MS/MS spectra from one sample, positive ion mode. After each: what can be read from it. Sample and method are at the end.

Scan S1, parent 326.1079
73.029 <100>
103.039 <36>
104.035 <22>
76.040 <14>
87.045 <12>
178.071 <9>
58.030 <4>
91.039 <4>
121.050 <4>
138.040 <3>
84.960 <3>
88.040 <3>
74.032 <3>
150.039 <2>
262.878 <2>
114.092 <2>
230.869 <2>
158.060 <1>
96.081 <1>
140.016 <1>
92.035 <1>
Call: Small ions: 104.035 C3H6NO3+, 103.039 C4H7O3+, 87.045 C4H7O2+. tR 1.9 min.

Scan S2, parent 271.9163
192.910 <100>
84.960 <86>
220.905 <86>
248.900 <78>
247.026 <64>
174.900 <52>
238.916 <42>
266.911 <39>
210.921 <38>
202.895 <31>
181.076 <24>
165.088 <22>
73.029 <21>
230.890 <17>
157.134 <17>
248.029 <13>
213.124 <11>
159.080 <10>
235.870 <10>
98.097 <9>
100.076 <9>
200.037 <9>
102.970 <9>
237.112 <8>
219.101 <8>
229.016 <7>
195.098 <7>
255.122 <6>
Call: Reads as inorganic or metal-containing ion. tR 2.0 min.

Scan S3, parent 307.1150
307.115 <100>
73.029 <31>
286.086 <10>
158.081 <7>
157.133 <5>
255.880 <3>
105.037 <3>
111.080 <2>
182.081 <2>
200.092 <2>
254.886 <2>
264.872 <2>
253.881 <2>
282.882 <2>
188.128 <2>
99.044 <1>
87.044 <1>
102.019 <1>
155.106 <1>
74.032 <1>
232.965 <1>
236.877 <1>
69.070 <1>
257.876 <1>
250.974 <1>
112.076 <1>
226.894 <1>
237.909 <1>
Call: Ion C14H20NaO6+, likely [M+Na]+ of C14H20O6; structure open. Another ion of the same compound would help confirm this. tR 2.0 min.
Peak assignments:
  m/z 307.115 C14H20NaO6+ precursor
  m/z 111.080 C7H11O+
  m/z 99.044 C5H7O2+
  m/z 87.044 C4H7O2+
  m/z 73.029 C3H5O2+

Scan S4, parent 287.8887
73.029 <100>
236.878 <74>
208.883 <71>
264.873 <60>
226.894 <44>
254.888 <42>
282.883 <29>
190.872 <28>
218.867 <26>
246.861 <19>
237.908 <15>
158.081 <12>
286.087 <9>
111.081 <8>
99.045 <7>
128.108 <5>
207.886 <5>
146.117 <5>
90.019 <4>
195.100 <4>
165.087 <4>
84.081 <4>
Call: Reads as inorganic or metal-containing ion. tR 1.9 min.

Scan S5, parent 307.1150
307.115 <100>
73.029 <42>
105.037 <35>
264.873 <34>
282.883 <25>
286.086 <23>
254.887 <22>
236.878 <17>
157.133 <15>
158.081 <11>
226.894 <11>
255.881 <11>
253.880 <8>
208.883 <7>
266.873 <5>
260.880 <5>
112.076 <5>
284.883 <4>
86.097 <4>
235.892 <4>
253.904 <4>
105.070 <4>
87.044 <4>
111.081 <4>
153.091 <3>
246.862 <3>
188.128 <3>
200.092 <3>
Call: Small ions: 112.076 C6H10NO+, 111.081 C7H11O+, 105.070 C8H9+, 87.044 C4H7O2+, 86.097 C5H12N+. tR 2.1 min.

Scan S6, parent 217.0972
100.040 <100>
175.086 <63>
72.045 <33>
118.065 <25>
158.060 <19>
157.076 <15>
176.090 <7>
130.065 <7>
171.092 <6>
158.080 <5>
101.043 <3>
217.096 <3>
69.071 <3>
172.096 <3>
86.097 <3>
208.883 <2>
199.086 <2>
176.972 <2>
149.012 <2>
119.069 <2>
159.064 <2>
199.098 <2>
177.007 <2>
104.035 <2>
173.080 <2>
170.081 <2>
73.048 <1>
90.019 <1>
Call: Likely N-Acetyl-beta-oxotryptamine, CC(=O)NCC(=O)c1c[nH]c2ccccc12 (C12H12N2O2, [M+H]+). Class: Indoles and derivatives. tR 2.2 min.
Candidates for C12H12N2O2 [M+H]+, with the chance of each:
  72% N-Acetyl-beta-oxotryptamine, CC(=O)NCC(=O)c1c[nH]c2ccccc12
  28% something else
Peak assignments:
  m/z 217.096 C12H13N2O2+ precursor
  m/z 175.086 C10H11N2O+
  m/z 171.092 C11H11N2+
  m/z 158.060 C10H8NO+ (piece *CC(=O)c1c[nH]c2ccccc12)
  m/z 157.076 C10H9N2+
  m/z 130.065 C9H8N+ indolylmethyl (quinolinium)
  m/z 118.065 C8H8N+ (piece *c1c[nH]c2ccccc12)
  m/z 100.040 C4H6NO2+ (piece *C(=O)CNC(C)=O)
  m/z 72.045 C3H6NO+

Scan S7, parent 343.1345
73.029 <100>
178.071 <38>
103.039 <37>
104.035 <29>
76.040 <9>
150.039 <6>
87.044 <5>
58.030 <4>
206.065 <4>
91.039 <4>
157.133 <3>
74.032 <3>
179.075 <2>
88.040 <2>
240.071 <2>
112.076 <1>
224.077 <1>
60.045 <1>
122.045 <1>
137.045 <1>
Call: Small ions: 104.035 C3H6NO3+, 103.039 C4H7O3+, 87.044 C4H7O2+, 76.040 C2H6NO2+. tR 1.8 min.

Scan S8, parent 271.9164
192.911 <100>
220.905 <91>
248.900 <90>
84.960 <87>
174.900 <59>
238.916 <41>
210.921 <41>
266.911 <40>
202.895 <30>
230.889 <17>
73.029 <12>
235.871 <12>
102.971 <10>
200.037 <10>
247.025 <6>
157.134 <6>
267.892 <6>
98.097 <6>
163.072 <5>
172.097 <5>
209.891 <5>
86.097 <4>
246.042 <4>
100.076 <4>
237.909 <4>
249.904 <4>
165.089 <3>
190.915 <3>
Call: Reads as inorganic or metal-containing ion. tR 1.9 min.

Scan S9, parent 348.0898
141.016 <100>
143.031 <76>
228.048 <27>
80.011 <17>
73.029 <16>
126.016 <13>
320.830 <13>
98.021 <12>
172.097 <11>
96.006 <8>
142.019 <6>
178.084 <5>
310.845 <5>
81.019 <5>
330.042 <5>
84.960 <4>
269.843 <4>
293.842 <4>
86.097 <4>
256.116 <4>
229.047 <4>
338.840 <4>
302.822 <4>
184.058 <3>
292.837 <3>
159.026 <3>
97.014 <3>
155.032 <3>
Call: Tentative formulas, best first: C11H19NNaO10+ (score 0.46, explains 71%). tR 1.9 min.

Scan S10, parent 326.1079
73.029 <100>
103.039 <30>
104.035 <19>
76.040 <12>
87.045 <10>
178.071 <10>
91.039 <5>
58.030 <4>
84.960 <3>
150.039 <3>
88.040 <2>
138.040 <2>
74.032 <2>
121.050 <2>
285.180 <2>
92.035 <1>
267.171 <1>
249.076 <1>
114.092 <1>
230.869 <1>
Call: Small ions: 104.035 C3H6NO3+, 103.039 C4H7O3+, 87.045 C4H7O2+. tR 1.9 min.

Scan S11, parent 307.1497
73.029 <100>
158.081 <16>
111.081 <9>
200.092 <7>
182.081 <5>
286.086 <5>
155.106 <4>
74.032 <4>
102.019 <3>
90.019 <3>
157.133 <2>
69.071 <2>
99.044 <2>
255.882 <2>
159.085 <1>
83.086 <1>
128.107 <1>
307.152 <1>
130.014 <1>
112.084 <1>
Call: Best ion formula, uncertain: C12H23N2O7+. Another ion of the same compound would help confirm this. tR 1.9 min.
Peak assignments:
  m/z 307.152 C12H23N2O7+ precursor
  m/z 200.092 C9H14NO4+
  m/z 182.081 C9H12NO3+
  m/z 158.081 C7H12NO3+
  m/z 155.106 C9H15O2+
  m/z 111.081 C7H11O+
  m/z 73.029 C3H5O2+

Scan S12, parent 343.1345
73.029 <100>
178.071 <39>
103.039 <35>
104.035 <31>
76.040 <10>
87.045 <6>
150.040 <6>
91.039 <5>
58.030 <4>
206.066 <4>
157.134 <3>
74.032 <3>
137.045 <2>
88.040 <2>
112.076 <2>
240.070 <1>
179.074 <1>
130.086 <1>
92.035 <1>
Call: Small ions: 104.035 C3H6NO3+, 103.039 C4H7O3+, 87.045 C4H7O2+, 76.040 C2H6NO2+. tR 2.0 min.

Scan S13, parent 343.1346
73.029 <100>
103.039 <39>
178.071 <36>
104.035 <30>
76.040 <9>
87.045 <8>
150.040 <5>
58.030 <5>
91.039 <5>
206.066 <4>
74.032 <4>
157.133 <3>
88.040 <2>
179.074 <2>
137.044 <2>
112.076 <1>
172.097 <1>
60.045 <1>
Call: Small ions: 104.035 C3H6NO3+, 103.039 C4H7O3+, 87.045 C4H7O2+. tR 1.9 min.

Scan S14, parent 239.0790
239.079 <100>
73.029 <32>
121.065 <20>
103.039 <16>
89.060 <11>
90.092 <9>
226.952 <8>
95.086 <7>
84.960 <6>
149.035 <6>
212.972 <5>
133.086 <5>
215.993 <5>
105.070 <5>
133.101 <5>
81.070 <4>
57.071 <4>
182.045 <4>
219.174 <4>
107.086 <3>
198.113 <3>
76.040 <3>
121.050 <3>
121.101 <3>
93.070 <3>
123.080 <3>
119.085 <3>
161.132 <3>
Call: [M+Na]+ of C12H12N2O2; best candidate, uncertain: N-Acetyl-beta-oxotryptamine, CC(=O)NCC(=O)c1c[nH]c2ccccc12. Class: Indoles and derivatives. Another ion of the same compound would help confirm this. tR 2.2 min.
Peak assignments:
  m/z 239.079 C12H12N2NaO2+ precursor
  m/z 182.045 C9H7N2NaO+•
  m/z 149.035 C7H5N2O2+
  m/z 123.080 C8H11O+
  m/z 121.065 C8H9O+
  m/z 119.085 C9H11+
  m/z 107.086 C8H11+
  m/z 105.070 C8H9+
  m/z 93.070 C7H9+
  m/z 81.070 C6H9+
  m/z 76.040 C2H6NO2+
  m/z 73.029 C3H5O2+
  m/z 57.071 C4H9+

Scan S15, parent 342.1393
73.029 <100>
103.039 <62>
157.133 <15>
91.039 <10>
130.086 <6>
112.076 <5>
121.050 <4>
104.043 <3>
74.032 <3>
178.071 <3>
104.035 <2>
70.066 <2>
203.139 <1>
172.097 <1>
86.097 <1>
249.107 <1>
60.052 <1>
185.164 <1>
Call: Small ions: 157.133 C8H17N2O+, 130.086 C6H12NO2+, 103.039 C4H7O3+, 91.039 C3H7O3+. tR 2.1 min.

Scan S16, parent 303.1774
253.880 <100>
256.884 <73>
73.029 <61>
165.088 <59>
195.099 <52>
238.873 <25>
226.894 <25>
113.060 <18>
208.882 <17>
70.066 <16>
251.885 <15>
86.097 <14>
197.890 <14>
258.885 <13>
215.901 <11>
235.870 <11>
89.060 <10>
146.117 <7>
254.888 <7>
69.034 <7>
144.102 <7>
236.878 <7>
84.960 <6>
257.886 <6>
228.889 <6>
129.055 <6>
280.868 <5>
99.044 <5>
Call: Best ion formula, uncertain: C11H23N6O4+. A better scan would help confirm this. Some main peaks are unassigned, so the spectrum may be mixed. tR 2.2 min.

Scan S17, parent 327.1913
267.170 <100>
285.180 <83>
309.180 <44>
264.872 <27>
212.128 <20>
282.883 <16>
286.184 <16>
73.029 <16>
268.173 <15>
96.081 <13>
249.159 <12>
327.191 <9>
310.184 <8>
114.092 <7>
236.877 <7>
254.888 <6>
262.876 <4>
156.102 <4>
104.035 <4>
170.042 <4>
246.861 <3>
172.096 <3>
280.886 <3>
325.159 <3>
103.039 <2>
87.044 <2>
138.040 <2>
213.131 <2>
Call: Ion C16H27N2O5+, likely [M+H]+ of C16H26N2O5; structure open. tR 2.1 min.

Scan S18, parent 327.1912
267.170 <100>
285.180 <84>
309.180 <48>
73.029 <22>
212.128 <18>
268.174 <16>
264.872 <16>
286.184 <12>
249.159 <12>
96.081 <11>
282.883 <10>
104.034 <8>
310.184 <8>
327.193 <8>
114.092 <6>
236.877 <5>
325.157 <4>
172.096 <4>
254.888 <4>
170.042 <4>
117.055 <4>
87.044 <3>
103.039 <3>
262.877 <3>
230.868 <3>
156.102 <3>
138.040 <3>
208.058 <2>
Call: Ion C16H27N2O5+, likely [M+H]+ of C16H26N2O5; structure open. tR 2.2 min.

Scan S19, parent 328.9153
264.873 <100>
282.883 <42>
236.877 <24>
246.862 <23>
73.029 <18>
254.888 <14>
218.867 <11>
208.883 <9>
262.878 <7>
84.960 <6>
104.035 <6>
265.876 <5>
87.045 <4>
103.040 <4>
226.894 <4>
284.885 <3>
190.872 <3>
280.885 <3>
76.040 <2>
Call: Reads as inorganic or metal-containing ion. tR 1.9 min.

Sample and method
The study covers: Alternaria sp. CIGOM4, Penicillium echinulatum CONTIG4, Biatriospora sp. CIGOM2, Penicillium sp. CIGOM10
MS platform: Q Exactive Plus
Sample: extract: methanol-chloroform 1:1, defatted with hexane; material: fungal solid rice culture extract
Study: SELECTED DEEP SEA SEDIMENT FUNGI CIGOM 20211012
